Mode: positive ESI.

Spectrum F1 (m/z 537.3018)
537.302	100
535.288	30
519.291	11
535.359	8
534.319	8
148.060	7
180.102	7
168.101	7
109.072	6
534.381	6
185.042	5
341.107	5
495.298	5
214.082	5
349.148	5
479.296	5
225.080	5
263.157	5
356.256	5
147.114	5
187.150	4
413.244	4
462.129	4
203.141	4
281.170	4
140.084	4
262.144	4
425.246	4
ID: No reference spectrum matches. No formula scored well. Neutral losses: H2O to 519.291. tR 7.4 min.

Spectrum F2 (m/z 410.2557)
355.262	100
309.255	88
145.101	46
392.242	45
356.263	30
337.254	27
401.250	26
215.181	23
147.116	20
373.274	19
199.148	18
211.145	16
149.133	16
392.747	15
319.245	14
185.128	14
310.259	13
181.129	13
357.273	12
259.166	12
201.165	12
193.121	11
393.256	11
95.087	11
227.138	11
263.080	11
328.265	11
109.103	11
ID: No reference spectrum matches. No formula scored well. Small ions: 149.133 C11H17+. tR 7.5 min.

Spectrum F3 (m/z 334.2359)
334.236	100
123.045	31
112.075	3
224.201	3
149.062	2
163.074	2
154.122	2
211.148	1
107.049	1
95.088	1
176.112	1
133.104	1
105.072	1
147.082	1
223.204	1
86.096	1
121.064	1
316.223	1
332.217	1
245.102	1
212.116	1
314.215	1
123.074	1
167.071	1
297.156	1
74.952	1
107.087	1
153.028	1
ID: Ion C20H32NO3+, likely [M+H]+ of C20H31NO3; structure open. Estimated probability 0.76. tR 7.5 min.
Peaks:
- 107.049 = C7H7O+
- 112.075 = C6H10NO+
- 123.045 = C7H7O2+
- 154.122 = C9H16NO+
- 224.201 = C14H26NO+
- 334.236 = precursor

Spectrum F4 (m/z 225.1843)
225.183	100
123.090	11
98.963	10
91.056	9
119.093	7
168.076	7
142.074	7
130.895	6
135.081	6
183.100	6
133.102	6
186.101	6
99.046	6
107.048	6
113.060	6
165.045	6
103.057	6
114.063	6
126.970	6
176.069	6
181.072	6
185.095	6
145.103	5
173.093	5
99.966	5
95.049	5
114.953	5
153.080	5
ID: Ion formula probably C14H25O2+. tR 7.6 min.

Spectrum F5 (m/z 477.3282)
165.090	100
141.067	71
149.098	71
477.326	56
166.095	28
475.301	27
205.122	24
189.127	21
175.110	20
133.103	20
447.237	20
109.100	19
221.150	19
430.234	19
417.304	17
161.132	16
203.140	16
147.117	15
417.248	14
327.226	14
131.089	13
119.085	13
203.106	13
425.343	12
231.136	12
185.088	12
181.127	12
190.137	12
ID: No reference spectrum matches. No formula scored well. Small ions: 147.117 C11H15+. tR 7.6 min.

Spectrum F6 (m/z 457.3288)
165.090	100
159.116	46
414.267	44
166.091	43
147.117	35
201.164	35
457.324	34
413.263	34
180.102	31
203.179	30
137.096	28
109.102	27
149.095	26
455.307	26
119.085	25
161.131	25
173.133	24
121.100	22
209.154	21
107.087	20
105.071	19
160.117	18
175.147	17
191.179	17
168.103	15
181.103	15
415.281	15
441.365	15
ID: Ion formula probably C29H45O4+. tR 7.6 min.

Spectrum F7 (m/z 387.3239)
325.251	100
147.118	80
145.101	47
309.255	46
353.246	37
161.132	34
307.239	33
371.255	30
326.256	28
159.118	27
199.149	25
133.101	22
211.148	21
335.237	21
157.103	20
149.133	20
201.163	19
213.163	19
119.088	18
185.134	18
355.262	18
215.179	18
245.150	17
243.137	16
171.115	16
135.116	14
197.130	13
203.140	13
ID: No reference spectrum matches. Tentative formulas, best first: C26H43O2+ (62% of fragment height). Under C26H43O2+: fragments: 325.251 C23H33O+, 215.179 C16H23+, 213.163 C16H21+, 211.148 C16H19+, 201.163 C15H21+, 199.149 C15H19+, 185.134 C14H17+, 161.132 C12H17+, 159.118 C12H15+, 149.133 C11H17+, 147.118 C11H15+, 145.101 C11H13+, 135.116 C10H15+, 133.101 C10H13+. tR 7.6 min.

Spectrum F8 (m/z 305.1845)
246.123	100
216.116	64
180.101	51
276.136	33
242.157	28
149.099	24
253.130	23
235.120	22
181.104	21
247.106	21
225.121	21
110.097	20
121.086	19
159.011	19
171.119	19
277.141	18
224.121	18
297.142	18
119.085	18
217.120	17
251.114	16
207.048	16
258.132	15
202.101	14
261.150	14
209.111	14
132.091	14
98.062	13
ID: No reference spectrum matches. No formula scored well. Small ions: 121.086 C5H13O3+, 110.097 C7H12N+. tR 7.7 min.

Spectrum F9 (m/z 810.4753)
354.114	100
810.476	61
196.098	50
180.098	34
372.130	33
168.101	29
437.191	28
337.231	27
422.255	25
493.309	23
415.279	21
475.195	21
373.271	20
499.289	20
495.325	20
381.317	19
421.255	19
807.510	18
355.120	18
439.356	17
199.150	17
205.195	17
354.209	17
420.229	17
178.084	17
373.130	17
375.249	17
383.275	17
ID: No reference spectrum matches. No formula scored well. tR 7.7 min.

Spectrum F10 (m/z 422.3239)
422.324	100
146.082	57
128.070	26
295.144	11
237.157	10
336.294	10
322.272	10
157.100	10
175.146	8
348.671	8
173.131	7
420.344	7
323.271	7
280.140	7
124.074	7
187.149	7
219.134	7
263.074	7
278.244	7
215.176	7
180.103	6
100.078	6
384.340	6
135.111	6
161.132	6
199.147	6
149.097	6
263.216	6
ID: Ion formula probably C25H44NO4+. tR 7.8 min.

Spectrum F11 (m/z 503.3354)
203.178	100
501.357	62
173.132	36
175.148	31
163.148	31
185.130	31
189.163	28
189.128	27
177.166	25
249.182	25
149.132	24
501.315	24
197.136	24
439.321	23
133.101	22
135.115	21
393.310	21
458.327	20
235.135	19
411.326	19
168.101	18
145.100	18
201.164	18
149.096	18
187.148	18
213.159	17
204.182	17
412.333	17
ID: Composition C30H47O6+; not identified further. tR 7.8 min.

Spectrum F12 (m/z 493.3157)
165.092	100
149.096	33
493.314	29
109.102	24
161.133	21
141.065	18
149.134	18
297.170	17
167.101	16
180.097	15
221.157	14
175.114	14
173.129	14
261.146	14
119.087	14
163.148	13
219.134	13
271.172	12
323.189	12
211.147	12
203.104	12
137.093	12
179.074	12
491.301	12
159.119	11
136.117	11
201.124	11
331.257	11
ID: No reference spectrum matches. No formula scored well. Small ions: 163.148 C12H19+, 161.133 C12H17+, 109.102 C8H13+. tR 7.8 min.

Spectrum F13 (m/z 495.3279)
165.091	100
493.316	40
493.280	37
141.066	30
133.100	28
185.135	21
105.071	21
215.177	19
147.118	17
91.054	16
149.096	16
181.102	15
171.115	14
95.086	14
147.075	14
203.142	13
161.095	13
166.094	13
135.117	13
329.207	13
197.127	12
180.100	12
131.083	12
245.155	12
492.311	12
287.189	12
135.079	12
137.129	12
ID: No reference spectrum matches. No formula scored well. Small ions: 135.117 C10H15+, 105.071 C8H9+, 95.086 C7H11+, 91.054 C7H7+. tR 7.8 min.

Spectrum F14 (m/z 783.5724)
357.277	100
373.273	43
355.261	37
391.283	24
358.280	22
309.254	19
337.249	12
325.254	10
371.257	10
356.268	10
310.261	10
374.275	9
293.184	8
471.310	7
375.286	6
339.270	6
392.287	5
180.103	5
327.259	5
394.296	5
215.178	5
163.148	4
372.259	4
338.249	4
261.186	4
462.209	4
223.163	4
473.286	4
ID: Ion formula probably C48H79O8+. Estimated probability 0.59. tR 7.8 min.
Peaks:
- 163.148 = C12H19+
- 261.186 = C17H25O2+
- 325.254 = C23H33O+
- 339.270 = C24H35O+
- 355.261 = C24H35O2+
- 357.277 = C24H37O2+
- 371.257 = C24H35O3+
- 373.273 = C24H37O3+
- 391.283 = C24H39O4+
- 471.310 = C29H43O5+
Candidates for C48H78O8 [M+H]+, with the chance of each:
- CC(CCC(=O)OC1CCC2(C)C(C1)CC(O)C1C2CC(O)C2(C)C(C(C)CCC(=O)O)CCC12)C1CCC2C3CCC4CC(O)CCC4(C)C3CC(O)C12C: 29%
- CC(CCC(=O)O)C1CCC2C3C(O)CC4CC(OC(=O)CCC(C)C5CCC6C7C(O)CC8CC(O)CCC8(C)C7CC(O)C56C)CCC4(C)C3CCC12C: 14%
- CC(CCC(=O)OC1CCC2(C)C(C1)CC(O)C1C2CC(O)C2(C)C(C(C)CCC(=O)O)CCC12)C1CCC2C3C(O)CC4CC(O)CCC4(C)C3CCC12C: 4%
- not listed: 53%

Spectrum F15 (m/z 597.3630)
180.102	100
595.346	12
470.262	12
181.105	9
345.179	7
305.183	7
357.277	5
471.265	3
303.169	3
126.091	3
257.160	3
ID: [M+H]+ of C33H48N4O6; a weak lead is Stercobilinogen, CCC1C(=O)NC(Cc2[nH]c(Cc3[nH]c(CC4NC(=O)C(C)C4CC)c(C)c3CCC(=O)O)c(CCC(=O)O)c2C)C1C or something close to it. Class: Tetrapyrroles and derivatives. Estimated probability 0.52. tR 7.9 min.
Peaks:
- 180.102 = C10H14NO2+
- 305.183 = C12H25N4O5+
- 470.262 = C26H36N3O5+
Candidates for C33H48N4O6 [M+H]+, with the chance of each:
- Stercobilinogen, CCC1C(=O)NC(Cc2[nH]c(Cc3[nH]c(CC4NC(=O)C(C)C4CC)c(C)c3CCC(=O)O)c(CCC(=O)O)c2C)C1C: 42%
- not listed: 58%

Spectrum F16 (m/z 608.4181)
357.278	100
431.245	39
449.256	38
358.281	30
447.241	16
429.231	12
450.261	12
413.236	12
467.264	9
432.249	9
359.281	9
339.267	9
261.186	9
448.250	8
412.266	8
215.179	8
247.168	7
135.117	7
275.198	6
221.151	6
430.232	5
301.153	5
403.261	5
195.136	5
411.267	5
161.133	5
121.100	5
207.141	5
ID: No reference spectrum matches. No formula scored well. Small ions: 161.133 C12H17+, 135.117 C10H15+. tR 8.0 min.

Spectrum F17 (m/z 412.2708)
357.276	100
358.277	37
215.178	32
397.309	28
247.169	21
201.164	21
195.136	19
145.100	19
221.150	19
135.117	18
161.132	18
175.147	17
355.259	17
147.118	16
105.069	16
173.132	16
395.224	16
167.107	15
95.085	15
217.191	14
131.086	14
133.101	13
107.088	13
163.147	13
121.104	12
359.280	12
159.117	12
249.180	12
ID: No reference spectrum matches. No formula scored well. Small ions: 161.132 C12H17+, 159.117 C12H15+, 147.118 C11H15+, 135.117 C10H15+, 133.101 C10H13+, 131.086 C10H11+. tR 8.0 min.

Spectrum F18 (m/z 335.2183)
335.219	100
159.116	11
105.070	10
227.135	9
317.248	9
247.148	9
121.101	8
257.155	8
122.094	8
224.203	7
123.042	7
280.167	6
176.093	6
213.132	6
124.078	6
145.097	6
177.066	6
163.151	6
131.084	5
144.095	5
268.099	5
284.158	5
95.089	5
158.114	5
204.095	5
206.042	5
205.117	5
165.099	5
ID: Ion formula probably C18H32NaO4+. The call may need more than this one scan. tR 8.0 min.

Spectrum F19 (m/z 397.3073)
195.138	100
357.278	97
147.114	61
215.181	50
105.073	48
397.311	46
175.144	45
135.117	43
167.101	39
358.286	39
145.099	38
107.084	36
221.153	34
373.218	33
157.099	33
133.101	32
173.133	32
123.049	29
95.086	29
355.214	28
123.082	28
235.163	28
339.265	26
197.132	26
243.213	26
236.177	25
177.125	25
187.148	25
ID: Ion formula probably C27H41O2+. The call may need more than this one scan. Estimated probability 0.64. tR 8.1 min.
Peaks:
- 95.086 = C7H11+
- 123.082 = C8H11O+
- 133.101 = C10H13+
- 135.117 = C10H15+
- 173.133 = C13H17+
- 187.148 = C14H19+
- 195.138 = C12H19O2+
- 197.132 = C15H17+
- 215.181 = C16H23+
- 221.153 = C14H21O2+
- 236.177 = C15H24O2+•
- 243.213 = C18H27+
- 357.278 = C24H37O2+ (C3H4 lost)
- 358.286 = C24H38O2+•
- 397.311 = precursor

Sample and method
Organism: Homo sapiens
Instrument: maXis
This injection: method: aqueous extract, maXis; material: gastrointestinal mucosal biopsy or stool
Dataset: Human dataset
Tags: Human, Gastrointestinal tract
Accession: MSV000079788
